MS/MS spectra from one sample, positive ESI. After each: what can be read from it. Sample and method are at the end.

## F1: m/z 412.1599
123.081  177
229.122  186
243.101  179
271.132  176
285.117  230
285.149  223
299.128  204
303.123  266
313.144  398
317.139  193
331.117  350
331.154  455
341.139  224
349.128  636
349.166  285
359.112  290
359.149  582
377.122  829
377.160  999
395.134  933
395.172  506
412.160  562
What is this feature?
Precursor loses NH3 to 395.134. Ion C19H26NO9+, likely [M+NH4]+ of C19H22O9; structure open. Confidence 0.89. Eluted at 4.6 min.

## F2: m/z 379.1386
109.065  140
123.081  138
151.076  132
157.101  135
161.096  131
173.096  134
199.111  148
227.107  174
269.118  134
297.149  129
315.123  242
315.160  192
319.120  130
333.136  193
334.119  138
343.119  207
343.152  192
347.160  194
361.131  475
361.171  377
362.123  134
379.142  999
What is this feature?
Precursor loses 2 H2O to 343.119, CH2O2 + H2O to 315.123. Fragments with one fitting formula: 151.076 C9H11O2+, 109.065 C7H9O+. Eluted at 4.5 min.

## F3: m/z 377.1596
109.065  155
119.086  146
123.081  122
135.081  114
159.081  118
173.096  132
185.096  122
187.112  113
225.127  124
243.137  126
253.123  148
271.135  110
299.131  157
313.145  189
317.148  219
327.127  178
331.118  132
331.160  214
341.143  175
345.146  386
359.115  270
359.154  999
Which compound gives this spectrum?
Precursor loses C2H6O to 331.118. The ion is C20H25O7+. This scan alone may not settle the call. Eluted at 4.4 min.

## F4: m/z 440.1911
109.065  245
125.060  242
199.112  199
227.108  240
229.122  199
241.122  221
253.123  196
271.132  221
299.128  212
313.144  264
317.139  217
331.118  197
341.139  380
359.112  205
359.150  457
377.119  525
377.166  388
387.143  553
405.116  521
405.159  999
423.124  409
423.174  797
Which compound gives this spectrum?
Fragments with one fitting formula: 125.060 C7H9O2+. Eluted at 4.5 min.

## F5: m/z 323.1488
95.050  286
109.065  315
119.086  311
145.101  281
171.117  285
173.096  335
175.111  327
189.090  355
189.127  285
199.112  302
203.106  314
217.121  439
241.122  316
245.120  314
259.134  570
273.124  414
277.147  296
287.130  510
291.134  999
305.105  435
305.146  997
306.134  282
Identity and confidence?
Precursor loses CH2O2 + H2O to 259.134. Ion C17H23O6+, likely [M+H]+ of C17H22O6; structure open. This scan alone may not settle the call. Confidence 0.77. Eluted at 4.5 min.

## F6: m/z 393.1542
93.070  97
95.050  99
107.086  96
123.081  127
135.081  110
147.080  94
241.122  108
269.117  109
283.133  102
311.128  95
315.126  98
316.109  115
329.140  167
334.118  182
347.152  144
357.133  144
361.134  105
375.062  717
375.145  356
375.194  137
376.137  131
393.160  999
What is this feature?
Precursor loses 2 H2O to 357.133. Fragments with one fitting formula: 107.086 C8H11+, 95.050 C6H7O+, 93.070 C7H9+. Eluted at 4.6 min.

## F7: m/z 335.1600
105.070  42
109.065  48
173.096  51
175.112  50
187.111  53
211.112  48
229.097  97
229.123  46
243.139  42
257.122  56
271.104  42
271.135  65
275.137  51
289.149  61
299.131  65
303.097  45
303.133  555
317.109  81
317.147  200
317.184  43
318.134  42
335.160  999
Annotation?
Precursor loses CH4O to 303.133. Ion formula probably C17H23N2O5+. Confidence 0.52. Eluted at 4.5 min.

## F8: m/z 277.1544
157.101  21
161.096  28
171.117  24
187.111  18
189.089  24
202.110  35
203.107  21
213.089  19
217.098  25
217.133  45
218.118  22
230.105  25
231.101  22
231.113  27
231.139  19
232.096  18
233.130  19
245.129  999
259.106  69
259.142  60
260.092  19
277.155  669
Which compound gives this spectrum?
Precursor loses CH4O to 245.129. Ion formula probably C15H21N2O3+. Confidence 0.74. Eluted at 4.4 min.
Possible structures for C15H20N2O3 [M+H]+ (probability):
- COC12ONC(c3ccccc3O)C1N1CCC2CC1: 0.18
- something else: 0.82

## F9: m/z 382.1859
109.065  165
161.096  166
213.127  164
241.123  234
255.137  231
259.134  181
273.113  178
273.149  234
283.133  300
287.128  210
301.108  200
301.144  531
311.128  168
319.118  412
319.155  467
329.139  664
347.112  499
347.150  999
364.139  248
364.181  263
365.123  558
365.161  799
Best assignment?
Precursor loses NH3 to 365.161, H2O + NH3 to 347.150. Fragments with one fitting formula: 109.065 C7H9O+. Candidate ion formulas, none certain: C19H28NO7+ (76% of fragment height). Top candidate: [M+NH4]+ of C19H24O7. Eluted at 4.7 min.

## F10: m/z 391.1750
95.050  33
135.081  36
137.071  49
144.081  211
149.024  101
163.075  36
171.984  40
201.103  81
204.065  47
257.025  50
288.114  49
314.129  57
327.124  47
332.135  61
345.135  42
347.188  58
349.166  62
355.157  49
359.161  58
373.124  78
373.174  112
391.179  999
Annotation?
Reads as calcium adduct ion (CaC18H32O5Na+). Confidence 0.50. Eluted at 4.8 min.

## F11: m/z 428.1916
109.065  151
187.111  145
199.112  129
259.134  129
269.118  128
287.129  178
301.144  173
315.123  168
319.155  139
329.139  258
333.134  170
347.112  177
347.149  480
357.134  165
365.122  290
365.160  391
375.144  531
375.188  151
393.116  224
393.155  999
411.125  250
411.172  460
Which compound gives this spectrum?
Precursor loses H2O + NH3 to 393.155. Ion C20H30NO9+, likely [M+NH4]+ of C20H26O9; structure open. Confidence 0.90. Eluted at 4.7 min.

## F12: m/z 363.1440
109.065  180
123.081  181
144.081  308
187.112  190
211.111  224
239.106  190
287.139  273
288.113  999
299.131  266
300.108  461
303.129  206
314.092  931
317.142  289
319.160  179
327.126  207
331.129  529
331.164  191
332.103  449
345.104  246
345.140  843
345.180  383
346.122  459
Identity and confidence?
Precursor loses CH5N to 332.103, C2H5NO2 to 288.113, C6H8O6 to 187.112. Fragments with one fitting formula: 144.081 C10H10N+. Eluted at 4.4 min.

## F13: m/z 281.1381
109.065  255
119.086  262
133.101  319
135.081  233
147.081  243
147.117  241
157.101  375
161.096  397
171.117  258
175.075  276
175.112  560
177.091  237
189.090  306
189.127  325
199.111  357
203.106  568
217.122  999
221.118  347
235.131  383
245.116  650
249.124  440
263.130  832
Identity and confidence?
Precursor loses 2 H2O to 245.116, C2H4O2 to 221.118, CH2O2 + H2O to 217.122, C6H10O5 to 119.086. Ion C15H21O5+, likely [M+H]+ of C15H20O5; structure open. Confidence 0.90. Eluted at 4.7 min.

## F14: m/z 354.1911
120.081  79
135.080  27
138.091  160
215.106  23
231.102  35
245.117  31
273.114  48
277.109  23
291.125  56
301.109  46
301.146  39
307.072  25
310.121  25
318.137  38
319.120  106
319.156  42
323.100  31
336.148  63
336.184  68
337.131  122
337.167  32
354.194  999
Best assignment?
Precursor loses H2O + NH3 to 319.156. Fragments with one fitting formula: 138.091 C8H12NO+, 120.081 C8H10N+. Often a marker: 120.081 (phenylalanine immonium); isomers are possible. Eluted at 4.4 min.

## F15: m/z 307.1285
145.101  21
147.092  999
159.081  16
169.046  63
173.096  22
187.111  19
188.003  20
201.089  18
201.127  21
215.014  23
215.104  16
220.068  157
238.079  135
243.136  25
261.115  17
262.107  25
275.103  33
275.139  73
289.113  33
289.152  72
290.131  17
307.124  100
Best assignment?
Ion formula probably C15H19N2O5+. Confidence 0.56. Eluted at 4.7 min.

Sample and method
Source given for the study: environmental samples
Mass spectrometer: Q Exactive
Preparation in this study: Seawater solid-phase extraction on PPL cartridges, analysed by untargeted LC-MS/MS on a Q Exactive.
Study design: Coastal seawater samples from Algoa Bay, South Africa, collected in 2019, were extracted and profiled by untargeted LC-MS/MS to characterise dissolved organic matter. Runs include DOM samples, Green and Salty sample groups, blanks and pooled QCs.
Extract: PPL solid-phase extraction
Material: coastal sea water DOM
Dataset: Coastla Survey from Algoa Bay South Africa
